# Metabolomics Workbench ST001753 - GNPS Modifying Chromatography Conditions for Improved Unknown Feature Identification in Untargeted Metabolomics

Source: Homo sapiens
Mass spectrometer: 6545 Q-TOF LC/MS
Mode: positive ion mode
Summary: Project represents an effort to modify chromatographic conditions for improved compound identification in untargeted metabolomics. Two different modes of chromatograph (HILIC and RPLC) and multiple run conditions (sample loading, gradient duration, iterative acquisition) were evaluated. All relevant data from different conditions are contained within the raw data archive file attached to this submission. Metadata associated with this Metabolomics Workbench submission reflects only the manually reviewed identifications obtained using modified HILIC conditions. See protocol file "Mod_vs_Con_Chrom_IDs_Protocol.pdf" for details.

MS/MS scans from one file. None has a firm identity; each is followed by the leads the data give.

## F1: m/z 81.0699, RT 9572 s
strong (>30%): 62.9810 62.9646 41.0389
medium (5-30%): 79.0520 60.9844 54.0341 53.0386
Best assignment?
The ion at 41.0389 would be the monomer if this is a proton-bound dimer. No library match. Formula: undetermined. Neutral losses: C2H4 to 53.0386. Low-mass fragments fit 53.0386 C4H5+, 41.0389 C3H5+.

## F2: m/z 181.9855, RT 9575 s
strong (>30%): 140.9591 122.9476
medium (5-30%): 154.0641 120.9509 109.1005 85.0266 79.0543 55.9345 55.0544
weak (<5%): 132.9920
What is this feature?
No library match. Formula: undetermined.

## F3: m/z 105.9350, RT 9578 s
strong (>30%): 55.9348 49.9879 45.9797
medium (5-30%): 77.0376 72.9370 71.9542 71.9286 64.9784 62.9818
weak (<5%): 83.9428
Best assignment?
Reads as inorganic or metal-containing ion. Estimated probability 0.80.

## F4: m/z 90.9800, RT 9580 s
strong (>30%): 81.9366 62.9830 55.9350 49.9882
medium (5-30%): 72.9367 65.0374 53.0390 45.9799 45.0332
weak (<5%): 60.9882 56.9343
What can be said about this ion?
Reads as inorganic or metal-containing ion. Estimated probability 0.80.

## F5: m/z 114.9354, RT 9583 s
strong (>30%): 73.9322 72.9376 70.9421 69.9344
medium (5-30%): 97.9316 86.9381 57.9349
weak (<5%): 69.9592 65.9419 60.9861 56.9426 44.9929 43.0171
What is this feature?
Reads as inorganic or metal-containing ion. Estimated probability 0.80.

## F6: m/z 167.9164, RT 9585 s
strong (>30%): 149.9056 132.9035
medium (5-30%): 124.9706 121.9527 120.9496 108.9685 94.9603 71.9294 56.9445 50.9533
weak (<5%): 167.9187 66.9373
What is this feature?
Reads as inorganic or metal-containing ion. Estimated probability 0.80.

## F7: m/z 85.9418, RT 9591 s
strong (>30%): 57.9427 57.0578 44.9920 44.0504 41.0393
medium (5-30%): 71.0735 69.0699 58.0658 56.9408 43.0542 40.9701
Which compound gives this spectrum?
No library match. Formula: undetermined.

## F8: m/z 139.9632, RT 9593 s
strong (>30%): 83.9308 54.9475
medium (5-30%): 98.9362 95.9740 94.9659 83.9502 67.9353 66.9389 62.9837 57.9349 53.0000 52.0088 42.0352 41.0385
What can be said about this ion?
Reads as inorganic or metal-containing ion. Estimated probability 0.80.

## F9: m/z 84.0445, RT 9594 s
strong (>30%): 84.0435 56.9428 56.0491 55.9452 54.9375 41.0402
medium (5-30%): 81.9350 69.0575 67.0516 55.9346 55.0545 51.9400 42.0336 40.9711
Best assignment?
Best ion formula, uncertain: C4H6NO+. The call may need more than this one scan. Some main peaks are unassigned, so the spectrum may be mixed.

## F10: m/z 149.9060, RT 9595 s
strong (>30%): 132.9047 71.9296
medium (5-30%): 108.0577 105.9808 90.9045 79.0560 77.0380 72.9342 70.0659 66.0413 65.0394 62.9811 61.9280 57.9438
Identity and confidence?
Reads as inorganic or metal-containing ion. This scan alone may not settle the call. Estimated probability 0.78.

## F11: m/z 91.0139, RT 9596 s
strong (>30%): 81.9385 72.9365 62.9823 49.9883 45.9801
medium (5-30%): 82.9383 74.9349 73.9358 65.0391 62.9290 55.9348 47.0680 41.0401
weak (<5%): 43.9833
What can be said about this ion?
Reads as inorganic or metal-containing ion. Estimated probability 0.80.

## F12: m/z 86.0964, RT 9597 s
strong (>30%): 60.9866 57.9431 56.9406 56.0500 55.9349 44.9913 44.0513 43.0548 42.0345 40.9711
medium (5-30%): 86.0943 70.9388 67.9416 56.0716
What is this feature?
Best ion formula, uncertain: C5H12N+. The call may need more than this one scan. Some main peaks are unassigned, so the spectrum may be mixed.

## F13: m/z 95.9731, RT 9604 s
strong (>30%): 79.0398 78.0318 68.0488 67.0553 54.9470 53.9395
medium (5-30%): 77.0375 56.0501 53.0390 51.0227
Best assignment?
Reads as inorganic or metal-containing ion. This scan alone may not settle the call. Estimated probability 0.78.

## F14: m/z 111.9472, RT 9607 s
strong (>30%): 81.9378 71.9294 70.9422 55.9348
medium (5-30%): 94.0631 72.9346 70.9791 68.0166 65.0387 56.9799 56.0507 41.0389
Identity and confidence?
Reads as inorganic or metal-containing ion. Estimated probability 0.80.

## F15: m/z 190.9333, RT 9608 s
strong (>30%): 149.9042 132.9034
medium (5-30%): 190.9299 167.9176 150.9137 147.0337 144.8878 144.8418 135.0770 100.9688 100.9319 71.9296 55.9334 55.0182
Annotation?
Reads as inorganic or metal-containing ion. Estimated probability 0.80.

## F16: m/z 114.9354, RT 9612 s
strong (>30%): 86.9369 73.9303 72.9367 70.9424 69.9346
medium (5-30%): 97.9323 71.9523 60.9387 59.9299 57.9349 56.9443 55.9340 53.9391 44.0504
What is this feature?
Reads as inorganic or metal-containing ion. Estimated probability 0.80.

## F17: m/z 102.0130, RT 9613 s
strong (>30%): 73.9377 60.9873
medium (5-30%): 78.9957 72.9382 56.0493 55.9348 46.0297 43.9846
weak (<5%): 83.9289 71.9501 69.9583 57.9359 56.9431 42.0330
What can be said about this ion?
Reads as inorganic or metal-containing ion. Estimated probability 0.80.

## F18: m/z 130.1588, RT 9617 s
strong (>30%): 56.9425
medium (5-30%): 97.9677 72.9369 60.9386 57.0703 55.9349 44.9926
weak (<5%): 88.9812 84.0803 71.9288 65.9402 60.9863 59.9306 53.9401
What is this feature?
Best ion formula, uncertain: C8H20N+. The call may need more than this one scan. Some main peaks are unassigned, so the spectrum may be mixed.

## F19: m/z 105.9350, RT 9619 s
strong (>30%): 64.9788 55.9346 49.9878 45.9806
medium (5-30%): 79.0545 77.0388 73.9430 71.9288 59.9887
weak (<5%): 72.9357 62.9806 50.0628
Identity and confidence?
Reads as inorganic or metal-containing ion. Estimated probability 0.80.

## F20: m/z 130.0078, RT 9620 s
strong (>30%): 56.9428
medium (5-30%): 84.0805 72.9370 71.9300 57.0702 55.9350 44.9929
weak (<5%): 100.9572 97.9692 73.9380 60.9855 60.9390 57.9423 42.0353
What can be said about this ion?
Reads as inorganic or metal-containing ion. Estimated probability 0.80.

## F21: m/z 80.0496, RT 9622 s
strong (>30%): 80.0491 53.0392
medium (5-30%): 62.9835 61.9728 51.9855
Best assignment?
Best ion formula, uncertain: C5H6N+. Estimated probability 0.54.
Peaks: 53.0392 = C4H5+ loss of HCN; 80.0491 = C5H6N+ (precursor)

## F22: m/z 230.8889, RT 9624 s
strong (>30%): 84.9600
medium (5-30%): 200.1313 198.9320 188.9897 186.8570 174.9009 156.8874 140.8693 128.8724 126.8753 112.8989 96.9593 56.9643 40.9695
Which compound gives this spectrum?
Reads as inorganic or metal-containing ion. Estimated probability 0.80.

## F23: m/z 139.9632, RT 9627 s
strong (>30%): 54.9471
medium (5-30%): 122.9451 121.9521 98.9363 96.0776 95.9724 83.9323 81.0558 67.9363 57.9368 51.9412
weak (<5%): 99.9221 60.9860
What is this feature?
Reads as inorganic or metal-containing ion. Estimated probability 0.80.

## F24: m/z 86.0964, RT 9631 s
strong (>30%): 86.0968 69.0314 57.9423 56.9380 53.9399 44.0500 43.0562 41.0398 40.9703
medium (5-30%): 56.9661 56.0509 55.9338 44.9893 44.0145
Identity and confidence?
Best ion formula, uncertain: C5H12N+. The call may need more than this one scan. Some main peaks are unassigned, so the spectrum may be mixed.

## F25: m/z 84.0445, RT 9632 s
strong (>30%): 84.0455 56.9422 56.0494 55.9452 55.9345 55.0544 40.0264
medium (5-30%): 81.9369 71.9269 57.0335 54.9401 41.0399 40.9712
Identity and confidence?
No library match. Formula: undetermined. Neutral losses: HCN to 57.0335, CO to 56.0494, HNCO to 41.0399. Low-mass fragments fit 57.0335 C3H5O+, 56.0494 C3H6N+.

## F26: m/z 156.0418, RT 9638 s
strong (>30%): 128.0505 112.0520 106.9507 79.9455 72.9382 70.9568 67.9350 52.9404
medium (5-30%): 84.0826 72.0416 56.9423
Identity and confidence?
Best ion formula, uncertain: C3H11NO4P+. Some main peaks are unassigned, so the spectrum may be mixed.

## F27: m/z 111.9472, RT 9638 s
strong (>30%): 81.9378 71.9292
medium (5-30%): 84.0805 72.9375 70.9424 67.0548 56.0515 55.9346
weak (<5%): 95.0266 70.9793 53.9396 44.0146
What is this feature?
Reads as inorganic or metal-containing ion. Estimated probability 0.80.

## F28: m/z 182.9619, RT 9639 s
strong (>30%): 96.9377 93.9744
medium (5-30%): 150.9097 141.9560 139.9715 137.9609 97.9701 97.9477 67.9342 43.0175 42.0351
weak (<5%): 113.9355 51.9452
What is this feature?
Reads as inorganic or metal-containing ion. Estimated probability 0.80.

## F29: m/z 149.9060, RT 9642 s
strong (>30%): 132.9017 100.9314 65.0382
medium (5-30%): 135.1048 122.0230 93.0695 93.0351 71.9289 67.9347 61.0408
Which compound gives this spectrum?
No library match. Formula: undetermined.
